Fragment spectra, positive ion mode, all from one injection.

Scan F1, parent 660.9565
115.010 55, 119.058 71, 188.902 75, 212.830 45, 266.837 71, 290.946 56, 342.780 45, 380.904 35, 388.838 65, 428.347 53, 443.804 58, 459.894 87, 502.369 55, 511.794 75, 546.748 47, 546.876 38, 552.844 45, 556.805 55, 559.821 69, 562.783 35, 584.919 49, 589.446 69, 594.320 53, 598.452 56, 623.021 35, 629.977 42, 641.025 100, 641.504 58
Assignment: Reads as inorganic or metal-containing ion. Retention 96 s.

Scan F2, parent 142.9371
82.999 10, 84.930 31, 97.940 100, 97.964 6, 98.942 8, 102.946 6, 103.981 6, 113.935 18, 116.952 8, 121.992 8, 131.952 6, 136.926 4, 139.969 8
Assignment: Reads as inorganic or metal-containing ion. Retention 106 s.

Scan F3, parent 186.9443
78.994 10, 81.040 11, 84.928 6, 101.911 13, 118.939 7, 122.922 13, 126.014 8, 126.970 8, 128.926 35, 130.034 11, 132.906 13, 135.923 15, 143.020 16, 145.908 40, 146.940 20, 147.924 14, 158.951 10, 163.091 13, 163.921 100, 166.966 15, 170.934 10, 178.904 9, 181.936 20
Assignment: Reads as inorganic or metal-containing ion. Retention 54 s.

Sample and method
Instrument: maXis
This injection: run type: blank
Project: 20200205 FecalKit LCMS Evaluation
Tags: fecal, swabs
Accession: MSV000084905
